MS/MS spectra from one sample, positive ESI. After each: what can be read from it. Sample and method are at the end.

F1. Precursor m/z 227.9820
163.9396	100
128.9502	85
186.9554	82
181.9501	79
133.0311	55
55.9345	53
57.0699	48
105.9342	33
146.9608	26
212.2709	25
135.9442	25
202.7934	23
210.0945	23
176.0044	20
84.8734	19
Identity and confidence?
Likely inorganic or metal-containing ion. Retention time: 2.6 min.

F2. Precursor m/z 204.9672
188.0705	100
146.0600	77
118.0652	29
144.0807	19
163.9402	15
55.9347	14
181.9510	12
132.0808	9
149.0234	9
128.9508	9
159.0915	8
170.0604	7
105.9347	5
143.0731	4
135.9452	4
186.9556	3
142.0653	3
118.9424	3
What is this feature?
Likely inorganic or metal-containing ion. A better scan would help confirm this. Retention time: 2.7 min.

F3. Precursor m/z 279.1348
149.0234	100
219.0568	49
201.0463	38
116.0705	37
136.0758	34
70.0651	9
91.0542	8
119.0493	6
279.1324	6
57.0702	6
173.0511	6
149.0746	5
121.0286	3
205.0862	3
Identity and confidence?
Assigned ions: 149.0234 C8H5O3+, 136.0758 C8H10NO+, 116.0705 C5H10NO2+. C14H19N2O4+; most likely C14H18N2O4 as [M+H]+. No structure assigned. Retention time: 2.8 min.
Possible structures for C14H18N2O4 [M+H]+ (probability): tyrosyl-proline, NC(Cc1ccc(O)cc1)C(=O)N1CCCC1C(=O)O 26%; other 74%

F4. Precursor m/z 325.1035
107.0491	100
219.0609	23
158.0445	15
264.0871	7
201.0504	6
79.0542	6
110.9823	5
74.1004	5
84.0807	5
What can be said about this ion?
Main product ions: 219.0609 C7H11N2O6+, 107.0491 C7H7O+. Best ion formula, uncertain: C14H17N2O7+. Retention time: 2.9 min.

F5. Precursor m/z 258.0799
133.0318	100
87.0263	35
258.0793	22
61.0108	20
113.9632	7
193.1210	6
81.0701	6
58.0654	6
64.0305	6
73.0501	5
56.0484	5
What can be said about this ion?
Tentative formulas, best first: C11H16NO4S+ 0.80. If right, neutral C11H15NO4S, [M+H]+. Assuming C11H16NO4S+: peaks explained: 133.0318 C5H9O2S+, 87.0263 C4H7S+, 61.0108 C2H5S+. Retention time: 2.9 min.

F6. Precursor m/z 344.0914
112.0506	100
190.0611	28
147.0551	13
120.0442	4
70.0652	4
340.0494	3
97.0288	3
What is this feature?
Fragments with one fitting formula: 112.0506 C4H6N3O+. Tentative formulas, best first: C13H18N3O6S+ 0.80. If right, neutral C13H17N3O6S, [M+H]+. Retention time: 3.0 min.

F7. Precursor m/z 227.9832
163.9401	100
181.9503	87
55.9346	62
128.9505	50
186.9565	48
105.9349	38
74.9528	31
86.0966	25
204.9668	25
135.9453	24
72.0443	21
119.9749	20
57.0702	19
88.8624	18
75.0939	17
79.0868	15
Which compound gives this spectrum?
Likely inorganic or metal-containing ion. Retention time: 3.0 min.

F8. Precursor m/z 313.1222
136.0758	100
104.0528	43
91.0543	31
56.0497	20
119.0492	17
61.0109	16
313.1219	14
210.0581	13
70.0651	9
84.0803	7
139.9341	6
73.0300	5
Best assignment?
Peaks explained: 136.0758 C8H10NO+, 119.0492 C8H7O+, 104.0528 C4H10NS+, 91.0543 C7H7+, 61.0109 C2H5S+, 56.0497 C3H6N+. Tentatively Tyr-Met, CSCCC(NC(=O)C(N)Cc1ccc(O)cc1)C(=O)O or a related isomer (C14H20N2O4S, [M+H]+). Likely class: Carboxylic acids and derivatives. Retention time: 3.1 min.
Possible structures for C14H20N2O4S [M+H]+ (probability): Tyr-Met, CSCCC(NC(=O)C(N)Cc1ccc(O)cc1)C(=O)O 70%; Methionyl-tyrosine, CSCCC(N)C(=O)NC(Cc1ccc(O)cc1)C(=O)O 4%; other 26%

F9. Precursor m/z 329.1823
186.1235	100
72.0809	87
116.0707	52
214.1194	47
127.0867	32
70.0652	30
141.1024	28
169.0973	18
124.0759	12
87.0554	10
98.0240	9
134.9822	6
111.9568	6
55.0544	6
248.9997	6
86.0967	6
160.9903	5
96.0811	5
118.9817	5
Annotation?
Fragments: 214.1194 C9H16N3O3+, 186.1235 C8H16N3O2+, 116.0707 C5H10NO2+, 72.0809 C4H10N+. Tentatively Asn-Val-Pro, CC(C)C(NC(=O)C(N)CC(N)=O)C(=O)N1CCCC1C(=O)O or a related isomer (C14H24N4O5, [M+H]+). Likely class: Carboxylic acids and derivatives. Retention time: 3.1 min.
Possible structures for C14H24N4O5 [M+H]+ (probability): Asn-Val-Pro, CC(C)C(NC(=O)C(N)CC(N)=O)C(=O)N1CCCC1C(=O)O 62%; other 38%

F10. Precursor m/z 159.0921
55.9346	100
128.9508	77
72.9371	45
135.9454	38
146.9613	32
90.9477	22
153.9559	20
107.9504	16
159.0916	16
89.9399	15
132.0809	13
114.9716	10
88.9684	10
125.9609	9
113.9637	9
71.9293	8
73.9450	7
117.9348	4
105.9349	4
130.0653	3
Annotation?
Likely inorganic or metal-containing ion. Retention time: 3.1 min.

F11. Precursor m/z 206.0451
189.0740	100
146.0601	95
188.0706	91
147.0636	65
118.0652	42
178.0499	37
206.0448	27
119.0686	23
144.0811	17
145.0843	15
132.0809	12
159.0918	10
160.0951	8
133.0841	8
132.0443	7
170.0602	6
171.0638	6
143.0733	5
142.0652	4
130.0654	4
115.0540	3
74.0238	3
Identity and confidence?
Losses from the precursor: CO to 178.0499. Best ion formula, uncertain: C10H8NO4+. Some main peaks are unassigned, so the spectrum may be mixed. Retention time: 3.1 min.

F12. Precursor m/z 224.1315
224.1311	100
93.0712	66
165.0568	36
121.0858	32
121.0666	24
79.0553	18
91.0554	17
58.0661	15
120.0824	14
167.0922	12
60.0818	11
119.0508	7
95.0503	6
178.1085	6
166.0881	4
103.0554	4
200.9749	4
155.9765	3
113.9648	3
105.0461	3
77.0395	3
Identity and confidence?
Losses from the precursor: C3H9N to 165.0568. Fragments with one fitting formula: 121.0858 C5H13O3+. Retention time: 3.2 min.

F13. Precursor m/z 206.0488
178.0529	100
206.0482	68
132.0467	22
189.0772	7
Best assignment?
Losses from the precursor: CO to 178.0529. Tentative formulas, best first: C7H12NO4S+ 0.57. If right, neutral C7H11NO4S, [M+H]+. Retention time: 3.2 min.

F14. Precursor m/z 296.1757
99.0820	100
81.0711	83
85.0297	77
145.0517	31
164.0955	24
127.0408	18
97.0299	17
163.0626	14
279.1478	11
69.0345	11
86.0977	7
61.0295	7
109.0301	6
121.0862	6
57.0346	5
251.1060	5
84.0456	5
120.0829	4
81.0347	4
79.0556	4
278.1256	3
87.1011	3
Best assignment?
Losses from the precursor: NH3 to 279.1478. Fragments with one fitting formula: 121.0862 C5H13O3+. Retention time: 3.3 min.

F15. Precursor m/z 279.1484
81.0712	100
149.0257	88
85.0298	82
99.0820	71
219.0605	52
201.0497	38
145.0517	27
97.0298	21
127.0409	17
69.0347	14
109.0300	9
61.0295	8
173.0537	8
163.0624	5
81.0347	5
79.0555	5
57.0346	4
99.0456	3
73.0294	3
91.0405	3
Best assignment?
Best ion formula, uncertain: C10H23N4O3S+. Another ion of the same compound would help confirm this. Retention time: 3.3 min.

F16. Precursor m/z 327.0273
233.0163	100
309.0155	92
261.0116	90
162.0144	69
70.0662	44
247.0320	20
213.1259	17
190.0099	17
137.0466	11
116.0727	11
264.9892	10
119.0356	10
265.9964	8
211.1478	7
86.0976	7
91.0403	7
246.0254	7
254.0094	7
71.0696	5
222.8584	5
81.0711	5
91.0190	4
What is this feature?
Losses from the precursor: H2O to 309.0155. Tentative formulas, best first: C13H12FN2O3S2+ 0.54. If right, neutral C13H11FN2O3S2, [M+H]+. Retention time: 3.4 min.

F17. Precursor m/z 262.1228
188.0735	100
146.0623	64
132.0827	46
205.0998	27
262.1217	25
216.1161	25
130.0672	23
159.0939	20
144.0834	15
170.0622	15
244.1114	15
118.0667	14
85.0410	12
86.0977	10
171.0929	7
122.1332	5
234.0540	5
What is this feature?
Losses from the precursor: H2O to 244.1114, CH2O2 to 216.1161. Retention time: 3.5 min.

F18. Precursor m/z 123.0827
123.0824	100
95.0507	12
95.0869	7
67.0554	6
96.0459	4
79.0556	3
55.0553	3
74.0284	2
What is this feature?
Losses from the precursor: CO to 95.0869, C2H4 to 95.0507. Retention time: 3.5 min.

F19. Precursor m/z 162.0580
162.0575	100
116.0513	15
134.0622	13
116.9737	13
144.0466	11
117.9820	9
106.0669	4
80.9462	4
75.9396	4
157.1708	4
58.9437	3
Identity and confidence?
Losses from the precursor: H2O to 144.0466, CO to 134.0622, CH2O2 to 116.0513. Best ion formula, uncertain: C6H12NO2S+. The call may need more than this one scan. Retention time: 3.6 min.

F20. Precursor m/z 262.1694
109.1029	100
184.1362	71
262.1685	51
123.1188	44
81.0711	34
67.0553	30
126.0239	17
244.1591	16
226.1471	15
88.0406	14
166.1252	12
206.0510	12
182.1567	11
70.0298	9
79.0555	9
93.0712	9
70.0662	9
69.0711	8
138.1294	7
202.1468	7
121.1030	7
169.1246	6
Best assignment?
Losses from the precursor: H2O to 244.1591, 2 H2O to 226.1471. Retention time: 3.6 min.

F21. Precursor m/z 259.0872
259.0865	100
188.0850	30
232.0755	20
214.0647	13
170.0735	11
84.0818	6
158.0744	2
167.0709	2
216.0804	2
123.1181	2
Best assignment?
Losses from the precursor: HCN to 232.0755, CH3NO to 214.0647. Retention time: 3.6 min.

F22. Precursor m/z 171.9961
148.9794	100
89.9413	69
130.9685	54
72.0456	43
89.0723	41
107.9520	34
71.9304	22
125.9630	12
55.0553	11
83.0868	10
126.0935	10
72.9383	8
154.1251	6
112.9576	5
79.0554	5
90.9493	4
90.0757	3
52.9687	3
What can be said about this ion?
Likely inorganic or metal-containing ion. Retention time: 3.7 min.

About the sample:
Organism: Mus musculus
Mass spectrometer: Q Exactive
Project: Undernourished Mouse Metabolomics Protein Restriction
